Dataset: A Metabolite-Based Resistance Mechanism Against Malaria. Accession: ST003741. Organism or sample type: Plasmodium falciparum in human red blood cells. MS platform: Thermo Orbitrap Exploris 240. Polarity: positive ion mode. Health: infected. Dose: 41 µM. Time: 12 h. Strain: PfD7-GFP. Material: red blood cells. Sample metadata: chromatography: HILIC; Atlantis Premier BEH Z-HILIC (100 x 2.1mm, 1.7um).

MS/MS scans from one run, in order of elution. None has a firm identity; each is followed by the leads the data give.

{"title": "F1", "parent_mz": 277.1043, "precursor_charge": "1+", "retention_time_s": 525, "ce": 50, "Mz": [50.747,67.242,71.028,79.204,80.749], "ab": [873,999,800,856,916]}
Ion formula C10H22KO6+; adduct and structure open. Another ion of the same compound would help confirm this. Much of the strong signal is not assigned to this ion.

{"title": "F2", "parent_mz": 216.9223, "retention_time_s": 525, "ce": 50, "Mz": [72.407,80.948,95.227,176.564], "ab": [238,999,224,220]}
Probably not a sample metabolite as such: salt cluster ion, C2H2O4ClNa4+. A better scan would help confirm this. The spectrum may be mixed.

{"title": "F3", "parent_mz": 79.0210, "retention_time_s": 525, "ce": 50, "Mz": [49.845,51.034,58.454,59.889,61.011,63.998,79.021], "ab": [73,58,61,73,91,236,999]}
Likely Dimethyl sulfoxide, C[S+](C)[O-] or a close isomer (C2H6OS, [M+H]+).
Fragment ions: 79.021: C2H7OS+ precursor | 61.011: C2H5S+ (loss of H2O)
Candidates for C2H6OS [M+H]+, with the chance of each: Dimethyl sulfoxide, C[S+](C)[O-], p=0.48 | 2-Mercaptoethanol, OCCS, p=0.13 | none of these, p=0.39

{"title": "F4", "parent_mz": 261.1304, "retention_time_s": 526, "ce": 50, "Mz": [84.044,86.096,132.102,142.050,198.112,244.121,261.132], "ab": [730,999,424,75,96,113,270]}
Fragments with one fitting formula: 132.102 C6H14NO2+, 86.096 C5H12N+, 84.044 C4H6NO+. Commonly read as 86.096 (leucine or isoleucine immonium), 84.044 (glutamate or glutamine fragment), though other structures fit. Formula: undetermined. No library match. The spectrum may be mixed.

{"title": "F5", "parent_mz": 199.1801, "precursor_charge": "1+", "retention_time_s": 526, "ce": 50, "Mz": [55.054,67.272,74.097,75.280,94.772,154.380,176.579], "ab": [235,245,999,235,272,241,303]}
Ion formula C11H23N2O+; adduct and structure open. A better scan would help confirm this. Much of the strong signal is not assigned to this ion.

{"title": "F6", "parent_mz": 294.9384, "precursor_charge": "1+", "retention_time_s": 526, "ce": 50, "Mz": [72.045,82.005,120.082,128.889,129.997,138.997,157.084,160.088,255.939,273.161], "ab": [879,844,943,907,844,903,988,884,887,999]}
Probably not a sample metabolite as such: salt cluster ion, C4H4O8Na5+. A better scan would help confirm this.

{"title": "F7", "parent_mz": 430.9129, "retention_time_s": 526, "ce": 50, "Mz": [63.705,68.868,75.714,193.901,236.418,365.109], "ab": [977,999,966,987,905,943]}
Probably not a sample metabolite as such: salt cluster ion, C6H6O12Na7+. A better scan would help confirm this.

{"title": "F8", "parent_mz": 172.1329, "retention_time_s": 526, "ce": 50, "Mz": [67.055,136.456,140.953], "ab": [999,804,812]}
Ion formula C9H18NO2+; adduct and structure open. A better scan would help confirm this. Much of the strong signal is not assigned to this ion.

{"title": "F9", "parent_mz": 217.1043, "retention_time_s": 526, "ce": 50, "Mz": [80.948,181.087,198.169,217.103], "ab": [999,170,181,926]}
Likely inorganic or metal-containing ion. A better scan would help confirm this.

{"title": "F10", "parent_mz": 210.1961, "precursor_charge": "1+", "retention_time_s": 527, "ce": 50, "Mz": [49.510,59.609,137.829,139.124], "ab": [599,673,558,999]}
Ion formula probably C12H24N3+. A better scan would help confirm this. Much of the strong signal is not assigned to this ion.

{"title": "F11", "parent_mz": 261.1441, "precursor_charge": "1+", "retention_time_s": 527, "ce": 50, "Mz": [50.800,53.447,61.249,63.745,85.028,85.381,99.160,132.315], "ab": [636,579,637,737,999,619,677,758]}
Ion formula C11H21N2O5+; adduct and structure open. A better scan would help confirm this. Much of the strong signal is not assigned to this ion.

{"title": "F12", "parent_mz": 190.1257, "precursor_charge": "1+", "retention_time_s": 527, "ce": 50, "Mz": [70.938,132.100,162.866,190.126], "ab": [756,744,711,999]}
Ion formula probably C9H20NOS+. Much of the strong signal is not assigned to this ion.

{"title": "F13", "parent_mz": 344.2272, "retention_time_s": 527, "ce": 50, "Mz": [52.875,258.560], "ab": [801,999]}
Ion formula probably C14H34NO8+. A better scan would help confirm this. Much of the strong signal is not assigned to this ion.

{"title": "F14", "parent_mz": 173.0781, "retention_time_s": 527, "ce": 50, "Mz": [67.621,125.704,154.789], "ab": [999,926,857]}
Ion formula C6H14NaO4+; adduct and structure open. Another ion of the same compound would help confirm this. Much of the strong signal is not assigned to this ion.

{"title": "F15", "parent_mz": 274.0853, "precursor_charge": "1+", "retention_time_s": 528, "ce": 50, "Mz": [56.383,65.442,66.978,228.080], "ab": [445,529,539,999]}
Ion formula probably C10H16N3O4S+. A better scan would help confirm this. Much of the strong signal is not assigned to this ion.

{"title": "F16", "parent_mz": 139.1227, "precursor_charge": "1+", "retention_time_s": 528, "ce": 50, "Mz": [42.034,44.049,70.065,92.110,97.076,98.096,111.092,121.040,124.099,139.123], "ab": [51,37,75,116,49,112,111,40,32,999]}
Ion formula C8H15N2+; adduct and structure open.
Fragment ions: 139.123: C8H15N2+ precursor | 111.092: C6H11N2+ (loss of C2H4) | 98.096: C6H12N+ (loss of C2H3N) | 97.076: C5H9N2+ (loss of C3H6) | 70.065: C4H8N+ (loss of C4H7N) | 44.049: C2H6N+ (loss of C6H9N) | 42.034: C2H4N+ (loss of C6H11N)

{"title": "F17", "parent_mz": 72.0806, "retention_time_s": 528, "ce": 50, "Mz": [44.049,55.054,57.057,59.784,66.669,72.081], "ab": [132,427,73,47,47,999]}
Ion C4H10N+, likely [M+H]+ of C4H9N; structure open.
Fragment ions: 72.081: C4H10N+ precursor | 55.054: C4H7+ (loss of NH3) | 44.049: C2H6N+ (loss of C2H4)
Candidates, with the chance of each: Pyrrolidine, C1CCNC1 as [M+H]+, p=0.21 | 1-amino-2-methylpropan-2-ol, CC(C)(O)CN as [M+H-H2O]+, p=0.05 | none of these, p=0.74

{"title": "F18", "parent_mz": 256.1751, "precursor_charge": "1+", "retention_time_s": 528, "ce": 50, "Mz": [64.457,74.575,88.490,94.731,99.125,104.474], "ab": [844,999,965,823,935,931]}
Ion formula probably C10H26NO6+. Another ion of the same compound would help confirm this. Much of the strong signal is not assigned to this ion.

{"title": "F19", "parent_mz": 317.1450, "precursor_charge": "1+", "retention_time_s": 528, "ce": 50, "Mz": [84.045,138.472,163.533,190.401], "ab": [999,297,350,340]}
Ion formula C12H21N4O6+; adduct and structure open. A better scan would help confirm this.
Fragment ions: 84.045: C4H6NO+
Candidates for C12H20N4O6 [M+H]+, with the chance of each: CC(=O)NC(CCC(N)=O)C(=O)NC(CCC(N)=O)C(=O)O, p=0.07 | NC(=O)CCN(O)C1CCC(=O)OC(C(N)=O)CCNC1=O, p=0.03 | none of these, p=0.90

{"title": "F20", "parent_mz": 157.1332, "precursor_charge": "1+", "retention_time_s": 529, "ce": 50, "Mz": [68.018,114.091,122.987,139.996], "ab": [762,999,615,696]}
Ion C8H17N2O+, likely [M+H]+ of C8H16N2O; structure open. Much of the strong signal is not assigned to this ion.

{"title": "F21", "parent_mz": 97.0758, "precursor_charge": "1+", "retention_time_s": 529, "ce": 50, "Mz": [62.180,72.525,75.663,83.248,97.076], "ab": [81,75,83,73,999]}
Ion formula C5H9N2+; adduct and structure open. A better scan would help confirm this.

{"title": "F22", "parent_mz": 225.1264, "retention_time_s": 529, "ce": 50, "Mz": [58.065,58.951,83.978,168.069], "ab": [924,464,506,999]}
Ion formula probably C8H21N2O3S+.
Fragment ions: 168.069: C5H14NO3S+ (loss of C3H7N) | 58.065: C3H8N+

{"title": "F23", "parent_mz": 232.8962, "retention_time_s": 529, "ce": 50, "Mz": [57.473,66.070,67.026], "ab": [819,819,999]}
Probably not a sample metabolite as such: salt cluster ion, C2O2ClF3Na2K+. A better scan would help confirm this.

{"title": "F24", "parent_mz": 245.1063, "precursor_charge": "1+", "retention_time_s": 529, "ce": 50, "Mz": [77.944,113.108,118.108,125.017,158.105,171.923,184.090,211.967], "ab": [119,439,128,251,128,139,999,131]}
Ion formula C9H17N4O2S+; adduct and structure open. A better scan would help confirm this.
Fragment ions: 184.090: C8H14N3S+ (loss of CH3NO2) | 125.017: C5H5N2S+ | 113.108: C6H13N2+

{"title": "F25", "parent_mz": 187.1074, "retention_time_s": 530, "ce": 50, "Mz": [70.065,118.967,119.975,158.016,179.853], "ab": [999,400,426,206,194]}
Ion C8H15N2O3+, likely [M+H]+ of C8H14N2O3; structure open. Much of the strong signal is not assigned to this ion. The spectrum may be mixed.

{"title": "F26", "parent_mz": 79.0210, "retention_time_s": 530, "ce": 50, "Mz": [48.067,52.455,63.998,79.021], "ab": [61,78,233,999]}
Ion formula C2H7OS+; adduct and structure open. A better scan would help confirm this.
Candidates for C2H6OS [M+H]+, with the chance of each: Dimethyl sulfoxide, C[S+](C)[O-], p=0.18 | 2-Mercaptoethanol, OCCS, p=0.03 | none of these, p=0.79

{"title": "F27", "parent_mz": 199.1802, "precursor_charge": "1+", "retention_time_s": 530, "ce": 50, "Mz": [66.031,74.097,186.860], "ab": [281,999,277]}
Ion C11H23N2O+, likely [M+H]+ of C11H22N2O; structure open.
Fragment ions: 74.097: C4H12N+

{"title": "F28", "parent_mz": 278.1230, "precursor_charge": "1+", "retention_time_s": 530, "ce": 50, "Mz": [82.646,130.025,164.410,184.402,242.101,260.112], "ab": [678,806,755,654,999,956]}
Ion formula C11H20NO7+; adduct and structure open.
Fragment ions: 260.112: C11H18NO6+ (loss of H2O) | 242.101: C11H16NO5+ (loss of 2 H2O)
Candidates for C11H19NO7 [M+H]+, with the chance of each: CC(=O)NC1CCC(O)(C(=O)O)OC1CC(O)CO, p=0.10 | none of these, p=0.90

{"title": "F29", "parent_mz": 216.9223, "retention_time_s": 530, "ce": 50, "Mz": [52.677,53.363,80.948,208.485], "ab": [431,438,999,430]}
Probably not a sample metabolite as such: salt cluster ion, C2H2O4ClNa4+. A better scan would help confirm this. The spectrum may be mixed.

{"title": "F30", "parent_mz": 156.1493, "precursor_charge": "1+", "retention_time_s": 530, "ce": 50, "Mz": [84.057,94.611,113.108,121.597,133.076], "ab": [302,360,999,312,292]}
Ion formula C8H18N3+; adduct and structure open. Much of the strong signal is not assigned to this ion.

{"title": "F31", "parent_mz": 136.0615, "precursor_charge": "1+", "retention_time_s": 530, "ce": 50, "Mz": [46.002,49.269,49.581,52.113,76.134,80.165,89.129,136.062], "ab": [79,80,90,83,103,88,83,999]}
Ion formula C5H6N5+; adduct and structure open. A better scan would help confirm this.

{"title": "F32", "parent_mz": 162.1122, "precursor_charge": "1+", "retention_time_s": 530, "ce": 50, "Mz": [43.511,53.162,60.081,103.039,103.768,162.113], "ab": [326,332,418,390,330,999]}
Ion formula C7H16NO3+; adduct and structure open. A better scan would help confirm this.

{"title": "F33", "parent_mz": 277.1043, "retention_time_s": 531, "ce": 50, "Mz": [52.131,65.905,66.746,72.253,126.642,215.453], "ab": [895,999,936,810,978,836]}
Ion formula probably C10H22KO6+. Another ion of the same compound would help confirm this. Much of the strong signal is not assigned to this ion.

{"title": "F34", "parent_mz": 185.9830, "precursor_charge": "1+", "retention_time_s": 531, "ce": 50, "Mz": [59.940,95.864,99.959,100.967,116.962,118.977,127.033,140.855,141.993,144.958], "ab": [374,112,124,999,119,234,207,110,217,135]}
Likely inorganic or metal-containing ion.
